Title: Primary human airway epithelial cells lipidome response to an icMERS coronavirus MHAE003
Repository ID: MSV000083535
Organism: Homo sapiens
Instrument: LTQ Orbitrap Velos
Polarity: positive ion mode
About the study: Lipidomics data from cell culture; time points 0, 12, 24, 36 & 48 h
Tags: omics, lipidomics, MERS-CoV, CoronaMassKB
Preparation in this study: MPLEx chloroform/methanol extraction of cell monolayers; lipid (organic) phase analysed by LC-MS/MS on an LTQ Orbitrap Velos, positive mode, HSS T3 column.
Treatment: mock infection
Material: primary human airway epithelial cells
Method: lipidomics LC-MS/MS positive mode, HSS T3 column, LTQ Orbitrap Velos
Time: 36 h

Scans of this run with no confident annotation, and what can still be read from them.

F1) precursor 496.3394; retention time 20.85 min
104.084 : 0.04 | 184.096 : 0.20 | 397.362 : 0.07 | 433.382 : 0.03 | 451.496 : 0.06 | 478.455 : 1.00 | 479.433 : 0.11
Ion formula C24H51NO7P+; adduct and structure open. This scan alone may not settle the call. Much of the strong signal is not assigned to this ion.

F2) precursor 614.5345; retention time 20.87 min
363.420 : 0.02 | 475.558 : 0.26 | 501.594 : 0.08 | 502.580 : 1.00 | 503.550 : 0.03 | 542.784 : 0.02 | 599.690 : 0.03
Likely inorganic or metal-containing ion. This scan alone may not settle the call.

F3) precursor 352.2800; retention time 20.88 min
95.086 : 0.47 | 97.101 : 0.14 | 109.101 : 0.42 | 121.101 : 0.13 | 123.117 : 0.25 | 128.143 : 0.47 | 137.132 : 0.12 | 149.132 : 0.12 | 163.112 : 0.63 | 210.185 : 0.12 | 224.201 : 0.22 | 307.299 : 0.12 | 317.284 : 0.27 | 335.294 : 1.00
By mass alone: 149.132 C11H17+, 137.132 C10H17+, 128.143 C8H18N+, 123.117 C9H15+, 121.101 C9H13+, 109.101 C8H13+, 97.101 C7H13+, 95.086 C7H11+.

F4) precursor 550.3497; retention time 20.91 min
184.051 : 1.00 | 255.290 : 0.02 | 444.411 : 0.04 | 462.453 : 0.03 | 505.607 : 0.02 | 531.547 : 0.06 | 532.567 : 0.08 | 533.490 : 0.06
A weak lead: PC 19:1, C27H52NO8P, [M+H]+. This scan alone may not settle the call.

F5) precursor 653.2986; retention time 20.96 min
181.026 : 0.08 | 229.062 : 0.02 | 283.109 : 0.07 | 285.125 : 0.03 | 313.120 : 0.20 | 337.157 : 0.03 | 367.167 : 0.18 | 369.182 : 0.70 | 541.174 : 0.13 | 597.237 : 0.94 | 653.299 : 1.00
Tentative composition C33H51O9P2+.
Peak assignments: 181.026: C5H10O5P+; 283.109: C14H20O4P+; 369.182: C19H30O5P+; 541.174: C25H35O9P2+; 597.237: C29H43O9P2+ (loss of C4H8); 653.299: C33H51O9P2+ (precursor)

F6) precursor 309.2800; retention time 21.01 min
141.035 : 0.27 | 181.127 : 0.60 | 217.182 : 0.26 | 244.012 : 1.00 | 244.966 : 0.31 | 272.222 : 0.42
Tentative composition C20H37O2+. This scan alone may not settle the call. Much of the strong signal is not assigned to this ion.

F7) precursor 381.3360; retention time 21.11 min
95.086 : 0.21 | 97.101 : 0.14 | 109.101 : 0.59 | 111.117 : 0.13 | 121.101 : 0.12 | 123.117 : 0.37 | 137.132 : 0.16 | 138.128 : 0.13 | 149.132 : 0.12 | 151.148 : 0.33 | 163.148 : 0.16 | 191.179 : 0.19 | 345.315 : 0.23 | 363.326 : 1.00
C24H45O3+; most likely C24H44O3 as [M+H]+. No structure assigned. This scan alone may not settle the call.
Peak assignments: 95.086: C7H11+; 97.101: C7H13+; 109.101: C8H13+; 111.117: C8H15+; 121.101: C9H13+; 123.117: C9H15+; 137.132: C10H17+; 149.132: C11H17+; 151.148: C11H19+; 163.148: C12H19+; 191.179: C14H23+; 345.315: C24H41O+ (loss of 2 H2O); 363.326: C24H43O2+ (loss of H2O)

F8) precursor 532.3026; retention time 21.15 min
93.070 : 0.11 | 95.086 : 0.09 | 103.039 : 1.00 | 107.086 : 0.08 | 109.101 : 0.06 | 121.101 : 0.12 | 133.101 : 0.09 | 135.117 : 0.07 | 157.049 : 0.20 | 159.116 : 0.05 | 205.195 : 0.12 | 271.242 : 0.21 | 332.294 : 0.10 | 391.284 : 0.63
C26H47NO8P+; most likely C26H46NO8P as [M+H]+. No structure assigned. Class: Glycerophospholipids.
Peak assignments: 93.070: C7H9+; 95.086: C7H11+; 103.039: C4H7O3+; 107.086: C8H11+; 109.101: C8H13+; 121.101: C9H13+; 133.101: C10H13+; 135.117: C10H15+; 157.049: C7H9O4+; 159.116: C12H15+; 205.195: C15H25+; 271.242: C20H31+; 332.294: C22H38NO+; 391.284: C24H39O4+

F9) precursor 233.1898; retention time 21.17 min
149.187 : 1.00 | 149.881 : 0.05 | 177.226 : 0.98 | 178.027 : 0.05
Ion formula C16H25O+; adduct and structure open. This scan alone may not settle the call. Much of the strong signal is not assigned to this ion.

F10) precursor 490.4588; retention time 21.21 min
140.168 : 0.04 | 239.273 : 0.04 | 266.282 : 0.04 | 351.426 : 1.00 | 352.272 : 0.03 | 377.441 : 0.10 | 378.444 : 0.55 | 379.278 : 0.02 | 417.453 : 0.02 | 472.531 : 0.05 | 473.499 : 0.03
Ion formula C28H56N7+; adduct and structure open. This scan alone may not settle the call. Much of the strong signal is not assigned to this ion.

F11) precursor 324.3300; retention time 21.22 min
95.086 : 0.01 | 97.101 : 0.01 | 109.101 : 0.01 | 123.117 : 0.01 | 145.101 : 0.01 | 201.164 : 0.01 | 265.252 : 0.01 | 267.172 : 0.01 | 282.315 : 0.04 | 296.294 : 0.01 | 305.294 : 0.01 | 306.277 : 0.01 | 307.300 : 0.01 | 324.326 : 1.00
By mass alone: 123.117 C9H15+, 109.101 C8H13+, 97.101 C7H13+, 95.086 C7H11+.

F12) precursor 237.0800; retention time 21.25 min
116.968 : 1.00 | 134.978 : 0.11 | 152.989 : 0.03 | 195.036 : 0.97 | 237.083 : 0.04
Likely calcium adduct ion: CaC8H21O3S+.

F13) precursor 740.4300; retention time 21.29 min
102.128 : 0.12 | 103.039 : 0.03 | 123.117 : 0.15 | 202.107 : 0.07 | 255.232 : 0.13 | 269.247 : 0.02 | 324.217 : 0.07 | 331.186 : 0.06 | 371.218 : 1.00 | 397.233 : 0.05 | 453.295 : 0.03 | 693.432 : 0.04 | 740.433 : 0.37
Formula candidates: C40H63NNaO10+, score 0.13. By mass alone: 123.117 C9H15+, 102.128 C6H16N+.

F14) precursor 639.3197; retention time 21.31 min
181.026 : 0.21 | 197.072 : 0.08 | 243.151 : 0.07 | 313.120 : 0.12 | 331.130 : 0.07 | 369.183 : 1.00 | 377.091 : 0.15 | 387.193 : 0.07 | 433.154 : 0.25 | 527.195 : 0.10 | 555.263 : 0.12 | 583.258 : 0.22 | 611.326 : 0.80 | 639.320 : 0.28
Formula candidates: C42H43N2O4+, score 0.55. Top candidate: [M+H]+ of C42H42N2O4. Under C42H43N2O4+: fragment formulas: 611.326 C41H43N2O3+, 583.258 C38H35N2O4+, 527.195 C34H27N2O4+, 433.154 C28H21N2O3+, 387.193 C26H27O3+, 377.091 C24H13N2O3+, 331.130 C22H19O3+, 243.151 C15H19N2O+, 197.072 C12H9N2O+, 181.026 C7H5N2O4+. Losses from the precursor: CO to 611.326, C4H8 to 583.258.

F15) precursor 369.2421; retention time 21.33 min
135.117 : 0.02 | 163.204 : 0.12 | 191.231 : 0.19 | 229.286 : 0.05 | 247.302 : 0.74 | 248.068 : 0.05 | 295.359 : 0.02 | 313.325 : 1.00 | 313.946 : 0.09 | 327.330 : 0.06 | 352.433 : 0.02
Ion formula C24H33O3+; adduct and structure open. This scan alone may not settle the call. Much of the strong signal is not assigned to this ion.

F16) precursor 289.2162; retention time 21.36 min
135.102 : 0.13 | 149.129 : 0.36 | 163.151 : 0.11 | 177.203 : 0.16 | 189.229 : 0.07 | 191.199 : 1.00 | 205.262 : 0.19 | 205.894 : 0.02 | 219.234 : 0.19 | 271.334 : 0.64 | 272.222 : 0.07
Ion formula C19H29O2+; adduct and structure open. This scan alone may not settle the call. Much of the strong signal is not assigned to this ion.

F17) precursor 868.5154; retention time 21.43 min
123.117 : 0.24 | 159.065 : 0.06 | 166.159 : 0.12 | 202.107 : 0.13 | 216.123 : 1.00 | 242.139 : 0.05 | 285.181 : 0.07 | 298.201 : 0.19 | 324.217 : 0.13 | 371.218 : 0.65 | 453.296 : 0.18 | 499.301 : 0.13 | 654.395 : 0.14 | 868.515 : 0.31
By mass alone: 166.159 C11H20N+, 123.117 C9H15+.

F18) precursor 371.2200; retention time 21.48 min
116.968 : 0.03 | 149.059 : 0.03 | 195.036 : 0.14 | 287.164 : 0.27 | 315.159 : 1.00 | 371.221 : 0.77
Tentative composition C23H31O4+.
Peak assignments: 287.164: C18H23O3+ (loss of C5H8O); 315.159: C19H23O4+ (loss of C4H8); 371.221: C23H31O4+ (precursor)

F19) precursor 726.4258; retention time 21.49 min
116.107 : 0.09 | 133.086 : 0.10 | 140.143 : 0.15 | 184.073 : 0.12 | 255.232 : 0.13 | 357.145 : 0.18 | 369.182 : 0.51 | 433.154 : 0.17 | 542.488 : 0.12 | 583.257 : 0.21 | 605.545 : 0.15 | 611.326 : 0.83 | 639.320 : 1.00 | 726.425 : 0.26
Formula candidates: C34H64NO15+, score 0.18. By mass alone: 140.143 C9H18N+.

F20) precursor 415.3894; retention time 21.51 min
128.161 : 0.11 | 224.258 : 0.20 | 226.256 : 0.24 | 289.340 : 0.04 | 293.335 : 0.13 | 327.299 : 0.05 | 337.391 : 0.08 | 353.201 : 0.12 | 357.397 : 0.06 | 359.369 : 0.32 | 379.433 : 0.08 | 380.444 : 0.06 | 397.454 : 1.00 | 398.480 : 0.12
Tentative composition C24H51N2O3+. Another ion of the same compound would help confirm this. Much of the strong signal is not assigned to this ion.

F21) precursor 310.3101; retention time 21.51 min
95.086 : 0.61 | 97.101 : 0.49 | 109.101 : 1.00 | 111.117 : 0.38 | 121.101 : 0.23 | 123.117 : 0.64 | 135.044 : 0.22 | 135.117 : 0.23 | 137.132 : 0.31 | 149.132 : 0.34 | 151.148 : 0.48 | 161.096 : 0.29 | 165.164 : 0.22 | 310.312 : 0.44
Tentative composition C20H40NO+.
Peak assignments: 95.086: C7H11+; 97.101: C7H13+; 109.101: C8H13+; 111.117: C8H15+; 121.101: C9H13+; 123.117: C9H15+; 135.117: C10H15+; 137.132: C10H17+; 149.132: C11H17+; 151.148: C11H19+; 165.164: C12H21+; 310.312: C20H40NO+ (precursor)

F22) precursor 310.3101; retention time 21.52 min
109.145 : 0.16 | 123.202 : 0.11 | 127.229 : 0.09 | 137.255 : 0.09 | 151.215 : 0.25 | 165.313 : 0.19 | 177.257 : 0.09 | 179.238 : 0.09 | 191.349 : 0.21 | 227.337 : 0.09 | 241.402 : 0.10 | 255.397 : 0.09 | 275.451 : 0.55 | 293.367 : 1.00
Tentative composition C20H40NO+. This scan alone may not settle the call. Much of the strong signal is not assigned to this ion.

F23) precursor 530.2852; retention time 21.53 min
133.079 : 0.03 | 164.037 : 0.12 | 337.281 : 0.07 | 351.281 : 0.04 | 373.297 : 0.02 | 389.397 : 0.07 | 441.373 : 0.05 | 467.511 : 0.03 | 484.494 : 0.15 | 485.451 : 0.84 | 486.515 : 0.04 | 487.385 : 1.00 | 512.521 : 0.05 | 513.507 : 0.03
Ion formula C24H46NNaO8P+; adduct and structure open. This scan alone may not settle the call. Much of the strong signal is not assigned to this ion.

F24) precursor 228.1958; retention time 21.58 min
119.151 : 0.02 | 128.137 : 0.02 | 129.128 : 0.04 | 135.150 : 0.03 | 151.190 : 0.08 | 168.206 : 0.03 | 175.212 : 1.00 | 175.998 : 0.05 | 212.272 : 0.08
Tentative composition C13H26NO2+. Much of the strong signal is not assigned to this ion.

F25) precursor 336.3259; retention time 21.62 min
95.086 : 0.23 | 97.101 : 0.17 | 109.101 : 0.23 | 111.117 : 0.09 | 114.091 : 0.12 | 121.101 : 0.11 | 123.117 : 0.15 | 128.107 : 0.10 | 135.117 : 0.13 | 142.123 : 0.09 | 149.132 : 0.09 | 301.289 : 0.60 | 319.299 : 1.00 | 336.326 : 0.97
Ion formula C22H42NO+; adduct and structure open.
Peak assignments: 95.086: C7H11+; 97.101: C7H13+; 109.101: C8H13+; 111.117: C8H15+; 114.091: C6H12NO+; 121.101: C9H13+; 123.117: C9H15+; 128.107: C7H14NO+; 135.117: C10H15+; 142.123: C8H16NO+; 149.132: C11H17+; 301.289: C22H37+ (loss of H2O + NH3); 319.299: C22H39O+ (loss of NH3); 336.326: C22H42NO+ (precursor)

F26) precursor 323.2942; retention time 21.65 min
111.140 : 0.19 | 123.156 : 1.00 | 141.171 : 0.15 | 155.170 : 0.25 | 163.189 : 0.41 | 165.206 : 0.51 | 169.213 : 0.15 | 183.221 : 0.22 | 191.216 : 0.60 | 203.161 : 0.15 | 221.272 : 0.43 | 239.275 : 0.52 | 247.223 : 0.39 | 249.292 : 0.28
Ion formula C21H39O2+; adduct and structure open. This scan alone may not settle the call. Much of the strong signal is not assigned to this ion.

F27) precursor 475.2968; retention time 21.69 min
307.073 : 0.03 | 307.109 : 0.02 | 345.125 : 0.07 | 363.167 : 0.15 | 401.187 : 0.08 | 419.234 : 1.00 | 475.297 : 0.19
[M+H]+ of C28H43O4P; best candidate, uncertain: bis(2,4-ditert-butylphenyl) hydrogen phosphate, CC(C)(C)c1ccc(OP(=O)(O)Oc2ccc(C(C)(C)C)cc2C(C)(C)C)c(C(C)(C)C)c1.
Candidates for C28H43O4P [M+H]+, with the chance of each: 0.65 bis(2,4-ditert-butylphenyl) hydrogen phosphate, CC(C)(C)c1ccc(OP(=O)(O)Oc2ccc(C(C)(C)C)cc2C(C)(C)C)c(C(C)(C)C)c1; 0.35 other
Peak assignments: 419.234: C24H36O4P+ (loss of C4H8); 475.297: C28H44O4P+ (precursor)

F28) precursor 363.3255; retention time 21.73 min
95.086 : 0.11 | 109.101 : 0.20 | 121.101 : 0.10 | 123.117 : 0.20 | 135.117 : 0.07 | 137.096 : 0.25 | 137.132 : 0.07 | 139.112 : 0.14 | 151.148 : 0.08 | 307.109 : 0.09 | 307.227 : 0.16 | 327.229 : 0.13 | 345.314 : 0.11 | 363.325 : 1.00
Tentative composition C24H43O2+.
Peak assignments: 95.086: C7H11+; 109.101: C8H13+; 121.101: C9H13+; 123.117: C9H15+; 135.117: C10H15+; 137.096: C9H13O+; 137.132: C10H17+; 139.112: C9H15O+; 151.148: C11H19+; 345.314: C24H41O+ (loss of H2O); 363.325: C24H43O2+ (precursor)

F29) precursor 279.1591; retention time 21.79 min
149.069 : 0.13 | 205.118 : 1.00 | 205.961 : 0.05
Tentative composition C16H23O4+. This scan alone may not settle the call. Much of the strong signal is not assigned to this ion.
